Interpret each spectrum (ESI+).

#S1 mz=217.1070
MZ = 55.0549, RelativeIntensity = 19, ann = C4H7+ / MZ = 83.0497, RelativeIntensity = 27, ann = C5H7O+ / MZ = 87.0445, RelativeIntensity = 7, ann = C4H7O2+ / MZ = 89.0603, RelativeIntensity = 14, ann = C4H9O2+ / MZ = 101.0602, RelativeIntensity = 23, ann = C5H9O2+ / MZ = 111.0443, RelativeIntensity = 79, ann = C6H7O2+ / MZ = 127.0751, RelativeIntensity = 8, ann = C7H11O2+ (loss of C3H6O3) / MZ = 129.0543, RelativeIntensity = 11, ann = C6H9O3+ (loss of C4H8O2)
MZ = 155.0702, RelativeIntensity = 100, ann = C8H11O3+ (loss of C2H6O2) / MZ = 156.0737, RelativeIntensity = 11 / MZ = 173.0810, RelativeIntensity = 74, ann = C8H13O4+ (loss of C2H4O) / MZ = 194.9433, RelativeIntensity = 30 / MZ = 203.1422, RelativeIntensity = 8 / MZ = 217.1063, RelativeIntensity = 43, ann = precursor
Assignment: [M+H]+ of C10H16O5; best candidate, uncertain: Lactone G (AA-DEG), O=C1CCCCC(=O)OCCOCCO1. It comes off at 1.2 min.
Possible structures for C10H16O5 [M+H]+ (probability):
- Lactone G (AA-DEG), O=C1CCCCC(=O)OCCOCCO1: 61%
- none of these: 39%

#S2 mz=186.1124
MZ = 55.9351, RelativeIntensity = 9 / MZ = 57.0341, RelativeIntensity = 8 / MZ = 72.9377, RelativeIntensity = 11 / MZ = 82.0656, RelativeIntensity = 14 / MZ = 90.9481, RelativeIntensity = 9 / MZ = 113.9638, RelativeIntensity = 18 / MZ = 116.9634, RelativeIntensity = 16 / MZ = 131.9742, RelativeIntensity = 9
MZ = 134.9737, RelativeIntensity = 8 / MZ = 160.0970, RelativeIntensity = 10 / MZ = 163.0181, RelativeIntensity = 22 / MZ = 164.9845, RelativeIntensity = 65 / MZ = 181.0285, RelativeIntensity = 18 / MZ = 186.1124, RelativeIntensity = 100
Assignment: Tentative composition C9H16NO3+. This spectrum alone may not be enough to confirm it. Some main peaks are unassigned, so the spectrum may be mixed. It comes off at 1.2 min.

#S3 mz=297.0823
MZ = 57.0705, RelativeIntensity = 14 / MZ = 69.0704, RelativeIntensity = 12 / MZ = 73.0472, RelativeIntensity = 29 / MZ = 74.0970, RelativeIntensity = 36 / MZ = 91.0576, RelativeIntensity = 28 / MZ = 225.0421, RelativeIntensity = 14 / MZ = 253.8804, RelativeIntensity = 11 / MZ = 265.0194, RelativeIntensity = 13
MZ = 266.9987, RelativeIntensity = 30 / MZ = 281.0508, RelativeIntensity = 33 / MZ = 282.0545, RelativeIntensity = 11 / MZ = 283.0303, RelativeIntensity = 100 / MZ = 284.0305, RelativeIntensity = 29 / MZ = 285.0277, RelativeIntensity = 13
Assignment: Small ions: 74.0970 C4H12N+, 69.0704 C5H9+. No confident formula. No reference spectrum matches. It comes off at 1.2 min.

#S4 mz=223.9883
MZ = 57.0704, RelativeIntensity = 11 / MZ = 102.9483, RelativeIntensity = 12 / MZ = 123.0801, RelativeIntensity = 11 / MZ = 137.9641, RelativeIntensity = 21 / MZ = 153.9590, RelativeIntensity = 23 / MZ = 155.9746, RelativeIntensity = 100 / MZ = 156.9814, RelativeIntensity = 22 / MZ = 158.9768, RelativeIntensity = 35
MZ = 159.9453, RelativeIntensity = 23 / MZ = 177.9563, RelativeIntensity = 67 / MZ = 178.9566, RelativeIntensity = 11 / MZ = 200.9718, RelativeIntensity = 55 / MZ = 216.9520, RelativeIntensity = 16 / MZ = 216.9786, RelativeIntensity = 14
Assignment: Likely inorganic or metal-containing ion. It comes off at 1.2 min.

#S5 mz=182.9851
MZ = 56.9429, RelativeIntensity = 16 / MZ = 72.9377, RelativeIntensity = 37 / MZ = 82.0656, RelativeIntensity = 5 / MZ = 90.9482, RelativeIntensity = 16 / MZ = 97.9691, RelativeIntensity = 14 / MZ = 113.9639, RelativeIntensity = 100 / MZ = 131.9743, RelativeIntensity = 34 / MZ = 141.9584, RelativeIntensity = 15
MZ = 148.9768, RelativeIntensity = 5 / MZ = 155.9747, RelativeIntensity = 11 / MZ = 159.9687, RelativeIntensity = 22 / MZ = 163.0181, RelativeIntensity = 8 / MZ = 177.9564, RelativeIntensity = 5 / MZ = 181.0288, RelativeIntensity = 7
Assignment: Likely inorganic or metal-containing ion. It comes off at 1.2 min.

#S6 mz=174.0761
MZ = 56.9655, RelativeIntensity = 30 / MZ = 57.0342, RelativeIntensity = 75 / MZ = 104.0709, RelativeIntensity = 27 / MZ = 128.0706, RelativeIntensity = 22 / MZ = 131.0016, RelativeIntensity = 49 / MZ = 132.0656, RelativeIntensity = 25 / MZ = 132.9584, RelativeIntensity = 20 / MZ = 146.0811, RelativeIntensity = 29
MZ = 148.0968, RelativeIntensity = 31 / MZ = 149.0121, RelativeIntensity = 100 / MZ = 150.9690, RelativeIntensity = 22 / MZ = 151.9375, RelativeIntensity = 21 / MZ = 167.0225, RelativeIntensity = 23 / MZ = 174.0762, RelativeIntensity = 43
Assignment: Tentative composition C7H12NO4+. Some main peaks are unassigned, so the spectrum may be mixed. It comes off at 1.2 min.

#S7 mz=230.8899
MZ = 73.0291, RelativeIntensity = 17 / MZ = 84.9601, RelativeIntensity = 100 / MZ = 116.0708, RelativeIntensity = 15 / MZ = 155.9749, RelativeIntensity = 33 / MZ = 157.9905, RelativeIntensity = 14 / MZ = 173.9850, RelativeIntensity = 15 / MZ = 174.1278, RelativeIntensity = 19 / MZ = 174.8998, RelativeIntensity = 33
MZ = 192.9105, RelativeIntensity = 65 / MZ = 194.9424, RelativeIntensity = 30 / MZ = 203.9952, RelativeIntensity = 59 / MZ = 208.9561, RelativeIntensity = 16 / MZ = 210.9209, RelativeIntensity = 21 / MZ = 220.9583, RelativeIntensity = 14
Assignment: Tentative composition C4HBrNaO5+. Some main peaks are unassigned, so the spectrum may be mixed. It comes off at 1.2 min.

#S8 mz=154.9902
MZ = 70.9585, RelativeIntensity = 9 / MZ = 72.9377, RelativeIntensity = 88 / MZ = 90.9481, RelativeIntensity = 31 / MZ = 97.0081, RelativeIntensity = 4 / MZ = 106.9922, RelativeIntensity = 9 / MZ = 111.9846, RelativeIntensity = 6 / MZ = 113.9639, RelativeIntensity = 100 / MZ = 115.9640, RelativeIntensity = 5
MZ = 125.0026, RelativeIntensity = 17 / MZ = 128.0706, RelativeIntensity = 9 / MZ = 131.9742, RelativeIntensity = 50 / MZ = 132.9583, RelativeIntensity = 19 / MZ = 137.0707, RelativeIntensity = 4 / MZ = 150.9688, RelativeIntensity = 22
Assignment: Likely inorganic or metal-containing ion. It comes off at 1.2 min.

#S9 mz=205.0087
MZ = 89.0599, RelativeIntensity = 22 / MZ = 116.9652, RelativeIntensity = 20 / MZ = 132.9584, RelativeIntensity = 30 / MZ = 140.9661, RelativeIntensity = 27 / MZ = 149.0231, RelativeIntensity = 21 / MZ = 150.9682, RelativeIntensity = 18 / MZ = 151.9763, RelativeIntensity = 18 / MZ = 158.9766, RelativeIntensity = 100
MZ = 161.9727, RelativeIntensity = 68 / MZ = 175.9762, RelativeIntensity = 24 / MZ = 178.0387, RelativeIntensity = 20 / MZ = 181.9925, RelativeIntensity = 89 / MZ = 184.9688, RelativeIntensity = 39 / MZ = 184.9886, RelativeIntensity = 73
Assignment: Likely inorganic or metal-containing ion. It comes off at 1.2 min.

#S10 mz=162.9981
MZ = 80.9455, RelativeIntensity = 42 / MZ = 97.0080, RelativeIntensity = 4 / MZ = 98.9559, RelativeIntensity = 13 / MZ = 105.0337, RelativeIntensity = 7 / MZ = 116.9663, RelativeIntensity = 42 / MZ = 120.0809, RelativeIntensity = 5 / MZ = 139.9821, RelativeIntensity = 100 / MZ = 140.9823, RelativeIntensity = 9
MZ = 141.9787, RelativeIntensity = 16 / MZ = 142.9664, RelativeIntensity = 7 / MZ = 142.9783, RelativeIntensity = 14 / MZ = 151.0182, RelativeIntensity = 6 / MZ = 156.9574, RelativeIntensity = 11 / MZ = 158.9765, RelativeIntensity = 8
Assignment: Likely inorganic or metal-containing ion. It comes off at 1.3 min.

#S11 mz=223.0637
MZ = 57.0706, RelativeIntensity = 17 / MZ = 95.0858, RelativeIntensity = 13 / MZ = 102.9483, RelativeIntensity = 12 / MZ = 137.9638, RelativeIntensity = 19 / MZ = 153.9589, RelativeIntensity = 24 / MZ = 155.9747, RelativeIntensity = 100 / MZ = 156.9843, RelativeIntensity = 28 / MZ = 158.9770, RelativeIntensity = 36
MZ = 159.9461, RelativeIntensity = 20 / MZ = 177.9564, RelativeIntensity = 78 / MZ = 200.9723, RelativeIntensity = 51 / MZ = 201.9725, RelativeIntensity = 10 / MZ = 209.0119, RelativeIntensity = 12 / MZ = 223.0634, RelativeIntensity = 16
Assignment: Reads as chromium adduct ion (CrC6H19O5+). It comes off at 1.3 min.

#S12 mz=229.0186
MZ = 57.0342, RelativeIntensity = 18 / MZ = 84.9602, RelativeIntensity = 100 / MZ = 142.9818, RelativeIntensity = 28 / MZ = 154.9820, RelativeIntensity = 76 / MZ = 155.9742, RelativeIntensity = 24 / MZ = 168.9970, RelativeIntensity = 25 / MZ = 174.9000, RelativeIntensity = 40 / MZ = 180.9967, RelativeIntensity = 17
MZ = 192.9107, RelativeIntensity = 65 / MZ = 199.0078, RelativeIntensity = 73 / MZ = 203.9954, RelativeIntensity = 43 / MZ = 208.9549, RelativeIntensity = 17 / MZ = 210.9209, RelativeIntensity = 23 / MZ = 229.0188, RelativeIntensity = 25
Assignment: Losses from the precursor: CH2O to 199.0078, C2H4O2 to 168.9970. No confident formula. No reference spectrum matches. It comes off at 1.3 min.

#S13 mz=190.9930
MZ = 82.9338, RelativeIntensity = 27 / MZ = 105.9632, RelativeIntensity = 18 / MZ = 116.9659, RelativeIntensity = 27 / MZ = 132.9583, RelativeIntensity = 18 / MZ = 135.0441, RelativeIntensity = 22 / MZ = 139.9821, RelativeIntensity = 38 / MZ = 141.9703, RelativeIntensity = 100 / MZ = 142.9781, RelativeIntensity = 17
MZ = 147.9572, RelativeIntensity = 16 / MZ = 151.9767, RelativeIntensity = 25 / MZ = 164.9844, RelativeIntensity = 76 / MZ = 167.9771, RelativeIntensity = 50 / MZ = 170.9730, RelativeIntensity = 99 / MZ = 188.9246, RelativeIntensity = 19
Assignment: Likely inorganic or metal-containing ion. It comes off at 1.3 min.

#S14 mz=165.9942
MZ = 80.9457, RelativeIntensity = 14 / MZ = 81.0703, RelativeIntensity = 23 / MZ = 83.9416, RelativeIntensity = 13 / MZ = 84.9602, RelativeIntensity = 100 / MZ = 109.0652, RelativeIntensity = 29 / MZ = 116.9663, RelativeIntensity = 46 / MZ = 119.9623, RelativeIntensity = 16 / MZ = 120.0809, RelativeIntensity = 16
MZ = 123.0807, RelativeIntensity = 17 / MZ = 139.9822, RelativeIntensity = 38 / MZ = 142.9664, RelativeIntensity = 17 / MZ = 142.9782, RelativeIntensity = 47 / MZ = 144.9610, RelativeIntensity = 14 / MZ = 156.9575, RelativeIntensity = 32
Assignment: Likely inorganic or metal-containing ion. It comes off at 1.3 min.

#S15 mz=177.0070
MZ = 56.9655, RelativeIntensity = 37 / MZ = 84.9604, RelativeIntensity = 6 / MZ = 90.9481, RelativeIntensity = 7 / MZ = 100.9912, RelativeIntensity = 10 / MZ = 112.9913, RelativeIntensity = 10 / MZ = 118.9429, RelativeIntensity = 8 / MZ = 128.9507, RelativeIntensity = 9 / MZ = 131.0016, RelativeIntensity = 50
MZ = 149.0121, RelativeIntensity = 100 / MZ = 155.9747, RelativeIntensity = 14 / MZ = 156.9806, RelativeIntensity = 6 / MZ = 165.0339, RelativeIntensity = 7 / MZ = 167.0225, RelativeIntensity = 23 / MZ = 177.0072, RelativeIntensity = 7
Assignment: Reads as calcium adduct ion (CaC4H9O5+). It comes off at 1.3 min.

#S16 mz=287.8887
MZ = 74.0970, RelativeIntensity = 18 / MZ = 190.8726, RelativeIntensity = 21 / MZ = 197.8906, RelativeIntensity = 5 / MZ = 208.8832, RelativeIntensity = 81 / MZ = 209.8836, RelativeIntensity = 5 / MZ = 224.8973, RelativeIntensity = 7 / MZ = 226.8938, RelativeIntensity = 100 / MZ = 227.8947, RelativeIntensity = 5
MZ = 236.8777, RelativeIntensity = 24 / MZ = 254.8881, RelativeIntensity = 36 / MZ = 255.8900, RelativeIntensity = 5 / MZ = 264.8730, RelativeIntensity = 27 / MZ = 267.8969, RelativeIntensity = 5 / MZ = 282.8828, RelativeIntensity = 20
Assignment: Likely inorganic or metal-containing ion. It comes off at 1.3 min.

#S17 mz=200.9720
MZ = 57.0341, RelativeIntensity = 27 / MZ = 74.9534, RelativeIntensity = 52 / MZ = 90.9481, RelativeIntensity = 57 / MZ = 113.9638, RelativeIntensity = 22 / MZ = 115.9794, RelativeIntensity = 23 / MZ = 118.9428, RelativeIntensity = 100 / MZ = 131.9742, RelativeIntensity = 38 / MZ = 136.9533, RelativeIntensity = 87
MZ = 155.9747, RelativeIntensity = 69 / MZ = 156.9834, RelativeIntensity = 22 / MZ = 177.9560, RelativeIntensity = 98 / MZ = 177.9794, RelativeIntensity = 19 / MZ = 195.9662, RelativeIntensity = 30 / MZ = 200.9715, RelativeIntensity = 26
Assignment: Likely inorganic or metal-containing ion. It comes off at 1.3 min.

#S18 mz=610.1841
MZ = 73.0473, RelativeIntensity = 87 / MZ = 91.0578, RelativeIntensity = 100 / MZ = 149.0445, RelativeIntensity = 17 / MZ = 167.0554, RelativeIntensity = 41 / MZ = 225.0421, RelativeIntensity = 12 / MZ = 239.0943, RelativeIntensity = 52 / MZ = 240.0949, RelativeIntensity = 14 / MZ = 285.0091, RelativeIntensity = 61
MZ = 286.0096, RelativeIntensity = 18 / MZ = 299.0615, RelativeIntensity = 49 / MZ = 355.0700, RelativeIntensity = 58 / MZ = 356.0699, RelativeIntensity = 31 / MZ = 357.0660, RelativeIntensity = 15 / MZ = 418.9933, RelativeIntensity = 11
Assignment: Likely siloxane background ion. It comes off at 1.3 min.

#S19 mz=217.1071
MZ = 55.0549, RelativeIntensity = 16, ann = C4H7+ / MZ = 83.0497, RelativeIntensity = 25, ann = C5H7O+ / MZ = 87.0445, RelativeIntensity = 6, ann = C4H7O2+ / MZ = 89.0600, RelativeIntensity = 13, ann = C4H9O2+ / MZ = 101.0602, RelativeIntensity = 20, ann = C5H9O2+ / MZ = 111.0443, RelativeIntensity = 75, ann = C6H7O2+ / MZ = 129.0547, RelativeIntensity = 16, ann = C6H9O3+ (loss of C4H8O2) / MZ = 149.0118, RelativeIntensity = 8
MZ = 155.0703, RelativeIntensity = 100, ann = C8H11O3+ (loss of C2H6O2) / MZ = 156.0735, RelativeIntensity = 9 / MZ = 173.0808, RelativeIntensity = 60, ann = C8H13O4+ (loss of C2H4O) / MZ = 194.9438, RelativeIntensity = 29 / MZ = 203.1429, RelativeIntensity = 6 / MZ = 217.1065, RelativeIntensity = 37, ann = precursor
Assignment: [M+H]+ of C10H16O5; best candidate, uncertain: Lactone G (AA-DEG), O=C1CCCCC(=O)OCCOCCO1. It comes off at 1.3 min.
Possible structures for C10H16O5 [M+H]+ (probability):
- Lactone G (AA-DEG), O=C1CCCCC(=O)OCCOCCO1: 61%
- none of these: 39%

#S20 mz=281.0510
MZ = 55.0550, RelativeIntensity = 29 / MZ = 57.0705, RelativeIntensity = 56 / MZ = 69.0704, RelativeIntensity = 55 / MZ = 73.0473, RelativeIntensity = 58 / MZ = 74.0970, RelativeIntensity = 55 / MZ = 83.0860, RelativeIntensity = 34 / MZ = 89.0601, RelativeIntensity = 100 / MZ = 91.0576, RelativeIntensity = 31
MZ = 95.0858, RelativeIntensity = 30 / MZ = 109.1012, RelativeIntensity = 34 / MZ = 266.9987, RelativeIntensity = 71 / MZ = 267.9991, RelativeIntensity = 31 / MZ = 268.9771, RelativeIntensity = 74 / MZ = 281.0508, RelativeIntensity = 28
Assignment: Reads as magnesium adduct ion (MgC8H16NO6Cl+). It comes off at 1.3 min.

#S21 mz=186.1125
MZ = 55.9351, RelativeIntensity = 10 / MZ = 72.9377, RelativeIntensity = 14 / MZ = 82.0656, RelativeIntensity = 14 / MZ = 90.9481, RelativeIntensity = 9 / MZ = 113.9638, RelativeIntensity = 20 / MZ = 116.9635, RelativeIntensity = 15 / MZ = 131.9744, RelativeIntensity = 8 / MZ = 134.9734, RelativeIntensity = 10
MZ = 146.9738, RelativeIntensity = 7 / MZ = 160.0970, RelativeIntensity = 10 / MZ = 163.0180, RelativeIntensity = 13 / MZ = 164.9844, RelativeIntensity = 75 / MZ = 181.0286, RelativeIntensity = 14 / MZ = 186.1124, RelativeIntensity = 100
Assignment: Tentative composition C9H16NO3+. This spectrum alone may not be enough to confirm it. Some main peaks are unassigned, so the spectrum may be mixed. It comes off at 1.3 min.

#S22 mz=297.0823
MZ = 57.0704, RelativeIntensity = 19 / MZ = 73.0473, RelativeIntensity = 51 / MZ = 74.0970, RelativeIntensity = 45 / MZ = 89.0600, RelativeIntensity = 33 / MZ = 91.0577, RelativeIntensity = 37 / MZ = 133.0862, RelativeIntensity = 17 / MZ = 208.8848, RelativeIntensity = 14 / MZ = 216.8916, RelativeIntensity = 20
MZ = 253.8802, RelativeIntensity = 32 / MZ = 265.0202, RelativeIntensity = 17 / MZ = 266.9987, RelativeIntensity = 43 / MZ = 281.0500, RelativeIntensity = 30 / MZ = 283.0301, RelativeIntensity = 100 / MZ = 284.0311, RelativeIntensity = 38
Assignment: Small ions: 133.0862 C6H13O3+, 89.0600 C4H9O2+, 74.0970 C4H12N+, 57.0704 C4H9+. No confident formula. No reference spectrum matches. It comes off at 1.3 min.

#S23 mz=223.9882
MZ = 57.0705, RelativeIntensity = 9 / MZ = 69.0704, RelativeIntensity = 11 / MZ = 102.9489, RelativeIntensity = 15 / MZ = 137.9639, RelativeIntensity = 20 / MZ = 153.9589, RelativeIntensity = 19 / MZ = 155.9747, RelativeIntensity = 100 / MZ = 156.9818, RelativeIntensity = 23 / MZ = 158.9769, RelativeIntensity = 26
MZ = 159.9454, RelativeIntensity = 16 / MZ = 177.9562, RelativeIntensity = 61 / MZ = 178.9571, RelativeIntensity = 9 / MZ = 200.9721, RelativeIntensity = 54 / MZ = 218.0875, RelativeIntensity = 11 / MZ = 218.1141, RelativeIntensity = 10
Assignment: Likely inorganic or metal-containing ion. It comes off at 1.3 min.

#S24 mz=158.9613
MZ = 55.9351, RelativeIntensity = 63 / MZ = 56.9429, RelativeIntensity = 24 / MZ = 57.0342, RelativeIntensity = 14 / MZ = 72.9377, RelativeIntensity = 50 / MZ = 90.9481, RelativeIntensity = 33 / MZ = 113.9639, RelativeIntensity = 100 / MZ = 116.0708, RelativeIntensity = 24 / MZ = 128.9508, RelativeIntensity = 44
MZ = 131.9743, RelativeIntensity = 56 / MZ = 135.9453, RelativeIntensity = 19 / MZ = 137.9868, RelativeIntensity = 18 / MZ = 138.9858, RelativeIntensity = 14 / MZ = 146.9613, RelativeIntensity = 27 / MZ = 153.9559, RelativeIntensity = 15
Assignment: Likely inorganic or metal-containing ion. It comes off at 1.3 min.

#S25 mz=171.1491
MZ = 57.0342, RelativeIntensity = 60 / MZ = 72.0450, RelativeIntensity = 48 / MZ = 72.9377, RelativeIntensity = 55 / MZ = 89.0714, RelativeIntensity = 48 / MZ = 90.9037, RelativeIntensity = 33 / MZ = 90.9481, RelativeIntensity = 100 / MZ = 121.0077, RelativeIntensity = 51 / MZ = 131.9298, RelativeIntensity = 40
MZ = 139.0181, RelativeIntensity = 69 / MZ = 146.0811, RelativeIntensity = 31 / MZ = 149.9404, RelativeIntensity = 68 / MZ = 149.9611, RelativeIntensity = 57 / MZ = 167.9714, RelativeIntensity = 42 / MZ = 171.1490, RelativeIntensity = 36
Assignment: Tentative composition C9H19N2O+. Some main peaks are unassigned, so the spectrum may be mixed. It comes off at 1.3 min.

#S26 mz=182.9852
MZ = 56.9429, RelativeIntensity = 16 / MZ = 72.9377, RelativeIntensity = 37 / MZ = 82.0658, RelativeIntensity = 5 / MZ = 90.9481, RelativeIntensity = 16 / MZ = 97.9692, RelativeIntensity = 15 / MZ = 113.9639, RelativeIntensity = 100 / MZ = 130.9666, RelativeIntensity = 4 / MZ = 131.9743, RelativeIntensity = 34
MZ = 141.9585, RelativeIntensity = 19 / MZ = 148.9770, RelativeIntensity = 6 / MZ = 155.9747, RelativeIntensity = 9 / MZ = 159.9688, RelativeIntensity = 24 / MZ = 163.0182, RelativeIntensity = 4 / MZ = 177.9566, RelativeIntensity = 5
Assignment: Likely inorganic or metal-containing ion. It comes off at 1.3 min.

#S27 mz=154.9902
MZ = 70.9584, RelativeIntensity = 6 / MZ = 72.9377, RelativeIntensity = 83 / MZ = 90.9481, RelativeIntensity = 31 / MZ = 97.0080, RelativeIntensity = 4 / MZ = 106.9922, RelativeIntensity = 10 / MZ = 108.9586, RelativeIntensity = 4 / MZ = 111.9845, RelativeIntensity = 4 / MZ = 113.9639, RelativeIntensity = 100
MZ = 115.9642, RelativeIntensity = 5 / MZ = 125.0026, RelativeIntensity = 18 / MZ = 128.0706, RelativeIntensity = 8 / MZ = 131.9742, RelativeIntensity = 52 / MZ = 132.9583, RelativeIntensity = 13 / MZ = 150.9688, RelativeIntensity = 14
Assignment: Likely inorganic or metal-containing ion. It comes off at 1.3 min.

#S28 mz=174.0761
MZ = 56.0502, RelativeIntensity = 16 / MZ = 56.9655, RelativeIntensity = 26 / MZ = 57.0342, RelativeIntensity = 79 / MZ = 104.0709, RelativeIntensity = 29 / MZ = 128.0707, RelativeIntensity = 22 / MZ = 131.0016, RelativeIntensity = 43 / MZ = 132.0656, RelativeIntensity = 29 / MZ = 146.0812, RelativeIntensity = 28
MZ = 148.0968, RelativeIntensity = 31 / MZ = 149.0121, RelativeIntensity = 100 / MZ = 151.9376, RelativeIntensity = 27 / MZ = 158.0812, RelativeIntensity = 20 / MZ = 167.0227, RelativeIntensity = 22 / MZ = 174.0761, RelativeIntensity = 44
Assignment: Tentative composition C7H12NO4+. It comes off at 1.3 min.

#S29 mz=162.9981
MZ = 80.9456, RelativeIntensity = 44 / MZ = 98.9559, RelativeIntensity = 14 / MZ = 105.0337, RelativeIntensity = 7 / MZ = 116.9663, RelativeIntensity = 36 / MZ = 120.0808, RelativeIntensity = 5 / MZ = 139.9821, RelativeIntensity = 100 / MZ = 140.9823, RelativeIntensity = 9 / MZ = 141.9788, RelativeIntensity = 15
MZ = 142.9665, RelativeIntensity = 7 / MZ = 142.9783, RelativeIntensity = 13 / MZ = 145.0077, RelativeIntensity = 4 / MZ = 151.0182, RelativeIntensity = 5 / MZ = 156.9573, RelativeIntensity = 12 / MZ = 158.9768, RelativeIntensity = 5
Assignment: Likely inorganic or metal-containing ion. It comes off at 1.3 min.

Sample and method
Instrument: Q Exactive HF
Run type: blank
Data set: Tuebingen Forest Soil Meta-Metabolome
